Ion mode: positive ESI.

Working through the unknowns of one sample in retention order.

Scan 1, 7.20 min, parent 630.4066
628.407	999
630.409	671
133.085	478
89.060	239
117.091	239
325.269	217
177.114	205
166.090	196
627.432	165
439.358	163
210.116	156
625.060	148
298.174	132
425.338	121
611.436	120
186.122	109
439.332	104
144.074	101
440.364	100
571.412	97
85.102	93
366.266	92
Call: By mass alone: 117.091 C6H13O2+, 89.060 C4H9O2+. Often a marker: 89.060 (polyethylene glycol unit); isomers are possible.

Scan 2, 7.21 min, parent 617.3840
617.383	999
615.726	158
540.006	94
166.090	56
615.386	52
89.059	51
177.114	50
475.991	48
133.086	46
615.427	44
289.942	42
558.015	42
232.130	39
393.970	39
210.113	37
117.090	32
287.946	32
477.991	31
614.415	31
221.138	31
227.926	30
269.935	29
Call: By mass alone: 133.086 C6H13O3+, 89.059 C4H9O2+. Often a marker: 133.086 (polyethylene glycol unit), 89.059 (polyethylene glycol unit); isomers are possible.

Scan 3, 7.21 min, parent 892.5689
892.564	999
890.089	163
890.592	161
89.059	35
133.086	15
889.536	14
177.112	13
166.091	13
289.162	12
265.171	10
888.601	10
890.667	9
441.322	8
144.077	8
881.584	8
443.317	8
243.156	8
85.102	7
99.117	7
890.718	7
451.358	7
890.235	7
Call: By mass alone: 133.086 C6H13O3+, 89.059 C4H9O2+. Often a marker: 89.059 (polyethylene glycol unit); isomers are possible.

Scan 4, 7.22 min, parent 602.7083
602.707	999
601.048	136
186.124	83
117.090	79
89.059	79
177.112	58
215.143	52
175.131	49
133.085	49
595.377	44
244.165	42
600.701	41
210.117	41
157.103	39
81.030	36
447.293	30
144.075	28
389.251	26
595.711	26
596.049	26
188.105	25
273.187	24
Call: By mass alone: 89.059 C4H9O2+. Often a marker: 89.059 (polyethylene glycol unit); isomers are possible.

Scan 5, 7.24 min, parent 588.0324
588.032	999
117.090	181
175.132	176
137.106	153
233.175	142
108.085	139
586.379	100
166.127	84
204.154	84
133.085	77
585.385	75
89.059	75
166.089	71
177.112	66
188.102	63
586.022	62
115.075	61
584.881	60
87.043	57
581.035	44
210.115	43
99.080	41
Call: By mass alone: 115.075 C6H11O2+, 89.059 C4H9O2+. Often a marker: 89.059 (polyethylene glycol unit); isomers are possible.

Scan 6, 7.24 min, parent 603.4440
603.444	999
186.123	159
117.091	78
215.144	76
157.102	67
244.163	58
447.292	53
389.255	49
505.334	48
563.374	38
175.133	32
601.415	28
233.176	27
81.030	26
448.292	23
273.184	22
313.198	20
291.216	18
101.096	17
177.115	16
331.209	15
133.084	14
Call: Ion formula probably C31H64NaO9+.

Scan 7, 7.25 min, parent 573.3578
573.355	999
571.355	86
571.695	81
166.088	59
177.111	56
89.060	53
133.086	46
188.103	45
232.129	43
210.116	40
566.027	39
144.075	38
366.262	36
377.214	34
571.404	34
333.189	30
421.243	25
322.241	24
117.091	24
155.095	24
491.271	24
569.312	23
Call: By mass alone: 133.086 C6H13O3+, 117.091 C6H13O2+. Often a marker: 133.086 (polyethylene glycol unit); isomers are possible.

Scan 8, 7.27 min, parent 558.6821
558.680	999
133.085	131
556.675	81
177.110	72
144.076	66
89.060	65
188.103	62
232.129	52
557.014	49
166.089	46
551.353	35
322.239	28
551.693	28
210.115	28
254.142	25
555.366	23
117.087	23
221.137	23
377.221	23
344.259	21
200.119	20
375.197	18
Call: By mass alone: 144.076 C5H10N3O2+, 133.085 C6H13O3+, 89.060 C4H9O2+. Often a marker: 133.085 (polyethylene glycol unit), 89.060 (polyethylene glycol unit); isomers are possible.

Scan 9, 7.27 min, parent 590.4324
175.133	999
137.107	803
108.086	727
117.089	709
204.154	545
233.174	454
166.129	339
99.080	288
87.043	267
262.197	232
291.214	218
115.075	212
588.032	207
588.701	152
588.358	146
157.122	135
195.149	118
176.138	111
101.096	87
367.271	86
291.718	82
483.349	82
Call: By mass alone: 157.122 C9H17O2+, 137.107 C8H13N2+, 115.075 C6H11O2+, 101.096 C6H13O+, 99.080 C6H11O+, 87.043 C4H7O2+.

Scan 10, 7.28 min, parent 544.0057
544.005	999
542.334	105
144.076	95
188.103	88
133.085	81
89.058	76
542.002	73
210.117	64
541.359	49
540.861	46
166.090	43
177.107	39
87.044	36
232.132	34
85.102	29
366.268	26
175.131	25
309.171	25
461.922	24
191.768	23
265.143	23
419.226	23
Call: By mass alone: 144.076 C5H10N3O2+, 87.044 C4H7O2+, 85.102 C6H13+.

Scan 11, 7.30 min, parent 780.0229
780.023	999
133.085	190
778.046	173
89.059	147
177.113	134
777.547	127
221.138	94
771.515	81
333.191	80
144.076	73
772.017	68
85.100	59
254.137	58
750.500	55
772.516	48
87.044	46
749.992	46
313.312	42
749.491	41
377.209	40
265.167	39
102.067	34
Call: By mass alone: 144.076 C5H10N3O2+, 89.059 C4H9O2+, 87.044 C4H7O2+, 85.100 C6H13+. Often a marker: 89.059 (polyethylene glycol unit); isomers are possible.

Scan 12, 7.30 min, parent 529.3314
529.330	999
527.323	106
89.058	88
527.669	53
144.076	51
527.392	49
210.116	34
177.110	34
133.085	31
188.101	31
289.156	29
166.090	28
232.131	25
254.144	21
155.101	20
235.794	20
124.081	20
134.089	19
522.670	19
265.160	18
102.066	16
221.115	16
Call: By mass alone: 144.076 C5H10N3O2+, 102.066 C3H8N3O+.

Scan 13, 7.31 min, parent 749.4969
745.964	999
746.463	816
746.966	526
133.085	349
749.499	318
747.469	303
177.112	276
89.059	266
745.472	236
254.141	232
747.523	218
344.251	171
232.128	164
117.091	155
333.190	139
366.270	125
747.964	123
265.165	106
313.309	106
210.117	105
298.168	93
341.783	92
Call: By mass alone: 117.091 C6H13O2+, 89.059 C4H9O2+. Often a marker: 89.059 (polyethylene glycol unit); isomers are possible.

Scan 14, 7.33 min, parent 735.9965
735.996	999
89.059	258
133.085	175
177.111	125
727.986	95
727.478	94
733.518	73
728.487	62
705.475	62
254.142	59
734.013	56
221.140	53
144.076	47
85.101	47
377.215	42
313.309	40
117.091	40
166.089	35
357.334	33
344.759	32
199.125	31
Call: By mass alone: 144.076 C5H10N3O2+, 117.091 C6H13O2+, 89.059 C4H9O2+, 85.101 C6H13+. Often a marker: 89.059 (polyethylene glycol unit); isomers are possible.

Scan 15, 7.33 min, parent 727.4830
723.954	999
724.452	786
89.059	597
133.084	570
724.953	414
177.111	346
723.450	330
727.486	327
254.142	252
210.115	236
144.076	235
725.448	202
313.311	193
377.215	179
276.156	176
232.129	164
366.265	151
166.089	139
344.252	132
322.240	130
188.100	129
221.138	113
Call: By mass alone: 144.076 C5H10N3O2+, 89.059 C4H9O2+. Often a marker: 89.059 (polyethylene glycol unit); isomers are possible.

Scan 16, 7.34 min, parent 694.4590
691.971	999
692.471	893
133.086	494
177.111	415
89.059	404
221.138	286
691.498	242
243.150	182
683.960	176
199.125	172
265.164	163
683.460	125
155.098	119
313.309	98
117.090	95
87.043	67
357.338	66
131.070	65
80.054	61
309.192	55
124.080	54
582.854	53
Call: By mass alone: 133.086 C6H13O3+, 131.070 C6H11O3+, 89.059 C4H9O2+, 87.043 C4H7O2+. Often a marker: 133.086 (polyethylene glycol unit), 89.059 (polyethylene glycol unit); isomers are possible.

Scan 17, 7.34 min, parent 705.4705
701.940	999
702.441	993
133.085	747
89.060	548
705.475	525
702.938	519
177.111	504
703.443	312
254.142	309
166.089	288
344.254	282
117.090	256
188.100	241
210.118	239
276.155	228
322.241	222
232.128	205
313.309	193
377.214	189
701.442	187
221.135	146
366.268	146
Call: By mass alone: 89.060 C4H9O2+. Often a marker: 89.060 (polyethylene glycol unit); isomers are possible.

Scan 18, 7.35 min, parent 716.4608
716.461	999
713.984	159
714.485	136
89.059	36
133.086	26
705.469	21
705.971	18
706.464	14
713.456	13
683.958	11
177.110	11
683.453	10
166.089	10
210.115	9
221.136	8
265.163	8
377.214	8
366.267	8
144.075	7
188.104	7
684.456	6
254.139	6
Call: Ion formula probably C34H70NO12S+. A better scan would help confirm this.

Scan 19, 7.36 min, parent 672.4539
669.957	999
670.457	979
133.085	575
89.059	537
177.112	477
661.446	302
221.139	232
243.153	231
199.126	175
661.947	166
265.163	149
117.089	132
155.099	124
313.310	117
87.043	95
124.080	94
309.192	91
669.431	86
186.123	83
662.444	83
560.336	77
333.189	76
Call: Ion formula probably C32H66NO13+. The call may need more than this one scan.

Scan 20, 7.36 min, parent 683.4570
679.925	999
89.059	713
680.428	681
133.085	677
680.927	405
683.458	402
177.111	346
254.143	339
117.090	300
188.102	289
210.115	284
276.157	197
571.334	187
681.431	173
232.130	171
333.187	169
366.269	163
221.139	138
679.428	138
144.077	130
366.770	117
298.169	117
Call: By mass alone: 89.059 C4H9O2+. Often a marker: 89.059 (polyethylene glycol unit); isomers are possible.

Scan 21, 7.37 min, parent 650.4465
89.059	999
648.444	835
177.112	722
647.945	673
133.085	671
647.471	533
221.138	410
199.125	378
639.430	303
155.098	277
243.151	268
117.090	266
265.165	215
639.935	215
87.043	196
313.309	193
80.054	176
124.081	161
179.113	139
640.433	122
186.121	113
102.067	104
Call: By mass alone: 89.059 C4H9O2+, 87.043 C4H7O2+. Often a marker: 89.059 (polyethylene glycol unit); isomers are possible.

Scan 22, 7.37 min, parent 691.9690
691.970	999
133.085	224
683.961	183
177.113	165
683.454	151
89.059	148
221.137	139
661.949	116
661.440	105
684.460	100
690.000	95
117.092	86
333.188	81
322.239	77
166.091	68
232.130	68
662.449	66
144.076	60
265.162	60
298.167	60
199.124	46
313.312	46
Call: By mass alone: 144.076 C5H10N3O2+, 89.059 C4H9O2+. Often a marker: 89.059 (polyethylene glycol unit); isomers are possible.
